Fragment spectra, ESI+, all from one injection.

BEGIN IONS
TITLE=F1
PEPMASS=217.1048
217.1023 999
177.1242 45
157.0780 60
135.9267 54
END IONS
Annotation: Reads as inorganic or metal-containing ion. This scan alone may not settle the call. Observed at 11.8 min.

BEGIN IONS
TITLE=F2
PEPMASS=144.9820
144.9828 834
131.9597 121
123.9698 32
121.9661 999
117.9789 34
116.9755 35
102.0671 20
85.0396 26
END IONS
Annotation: Reads as inorganic or metal-containing ion. Observed at 12.1 min.

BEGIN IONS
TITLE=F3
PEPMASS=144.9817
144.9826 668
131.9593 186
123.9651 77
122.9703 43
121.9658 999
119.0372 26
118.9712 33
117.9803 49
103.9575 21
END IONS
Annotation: Reads as inorganic or metal-containing ion. Observed at 12.0 min.

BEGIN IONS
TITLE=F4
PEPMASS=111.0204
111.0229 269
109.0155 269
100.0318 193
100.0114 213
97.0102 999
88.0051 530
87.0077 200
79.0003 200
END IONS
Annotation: The ion is C2H8O3P+. This scan alone may not settle the call. Observed at 12.1 min.

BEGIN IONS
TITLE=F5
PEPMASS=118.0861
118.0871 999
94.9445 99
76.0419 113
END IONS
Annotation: Tentative composition C5H12NO2+. This scan alone may not settle the call. Observed at 11.8 min.

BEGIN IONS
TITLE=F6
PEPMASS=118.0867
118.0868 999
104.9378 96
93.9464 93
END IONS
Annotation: Tentative composition C5H12NO2+. This scan alone may not settle the call. Observed at 12.2 min.

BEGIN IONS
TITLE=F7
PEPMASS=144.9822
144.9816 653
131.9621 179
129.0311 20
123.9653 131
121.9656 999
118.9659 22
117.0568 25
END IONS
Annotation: Reads as inorganic or metal-containing ion. Observed at 11.9 min.

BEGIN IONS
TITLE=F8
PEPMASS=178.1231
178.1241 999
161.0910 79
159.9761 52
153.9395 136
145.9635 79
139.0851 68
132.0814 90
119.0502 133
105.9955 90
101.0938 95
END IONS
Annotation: Tentative composition C11H16NO+. This scan alone may not settle the call. Observed at 11.8 min.

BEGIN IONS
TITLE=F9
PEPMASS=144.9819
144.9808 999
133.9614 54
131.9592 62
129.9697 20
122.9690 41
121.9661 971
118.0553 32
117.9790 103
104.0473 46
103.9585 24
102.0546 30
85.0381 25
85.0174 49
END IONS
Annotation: Reads as inorganic or metal-containing ion. Observed at 11.8 min.

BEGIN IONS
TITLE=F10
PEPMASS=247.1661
218.2537 59
212.8702 93
205.1026 103
190.0915 118
189.1067 127
148.0880 367 C8H10N3+
135.9585 83
124.0872 999 C6H10N3+
END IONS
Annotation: Tentative composition C12H19N6+. This scan alone may not settle the call. Observed at 12.1 min.

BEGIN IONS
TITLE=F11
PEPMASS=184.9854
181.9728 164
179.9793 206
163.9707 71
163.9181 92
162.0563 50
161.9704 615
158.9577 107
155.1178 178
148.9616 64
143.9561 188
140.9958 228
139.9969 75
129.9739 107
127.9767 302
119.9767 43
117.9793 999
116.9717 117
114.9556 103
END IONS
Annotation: Reads as inorganic or metal-containing ion. Observed at 12.2 min.

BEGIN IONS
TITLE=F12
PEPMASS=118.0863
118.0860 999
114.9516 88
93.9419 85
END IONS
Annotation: Tentative composition C5H12NO2+. This scan alone may not settle the call. Observed at 12.0 min.

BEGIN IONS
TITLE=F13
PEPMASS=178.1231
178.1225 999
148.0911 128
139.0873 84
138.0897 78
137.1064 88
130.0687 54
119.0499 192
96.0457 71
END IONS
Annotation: The ion is C11H16NO+. This scan alone may not settle the call. Observed at 11.8 min.

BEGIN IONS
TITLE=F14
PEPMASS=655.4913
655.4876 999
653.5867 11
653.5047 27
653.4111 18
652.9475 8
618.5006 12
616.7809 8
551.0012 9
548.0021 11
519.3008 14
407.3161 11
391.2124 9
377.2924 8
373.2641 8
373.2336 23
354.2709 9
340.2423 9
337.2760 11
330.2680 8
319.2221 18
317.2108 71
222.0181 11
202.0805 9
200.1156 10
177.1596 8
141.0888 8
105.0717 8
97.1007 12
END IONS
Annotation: Tentative composition C39H68NaO6+. Observed at 11.8 min.

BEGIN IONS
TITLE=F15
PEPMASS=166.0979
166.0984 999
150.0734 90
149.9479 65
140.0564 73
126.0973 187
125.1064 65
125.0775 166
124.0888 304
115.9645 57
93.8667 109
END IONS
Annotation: The ion is C8H12N3O+. This scan alone may not settle the call. Observed at 11.7 min.

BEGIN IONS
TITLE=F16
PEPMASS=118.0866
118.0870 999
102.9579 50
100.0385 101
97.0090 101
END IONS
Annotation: Tentative composition C5H12NO2+. Observed at 12.1 min.

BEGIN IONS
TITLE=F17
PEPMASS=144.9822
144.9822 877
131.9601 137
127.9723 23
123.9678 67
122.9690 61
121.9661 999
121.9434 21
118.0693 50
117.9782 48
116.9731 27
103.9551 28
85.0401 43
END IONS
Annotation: Reads as inorganic or metal-containing ion. Observed at 11.9 min.

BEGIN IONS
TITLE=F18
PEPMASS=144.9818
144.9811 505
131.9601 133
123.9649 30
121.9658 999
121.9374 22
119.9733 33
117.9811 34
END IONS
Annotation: Reads as inorganic or metal-containing ion. Observed at 12.1 min.

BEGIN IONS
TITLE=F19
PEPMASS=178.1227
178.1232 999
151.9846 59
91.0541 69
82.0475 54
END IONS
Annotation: The ion is C11H16NO+. Observed at 12.2 min.

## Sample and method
Species: Mus musculus
Acquired on: maXis
Health: autism spectrum disorder model
Study: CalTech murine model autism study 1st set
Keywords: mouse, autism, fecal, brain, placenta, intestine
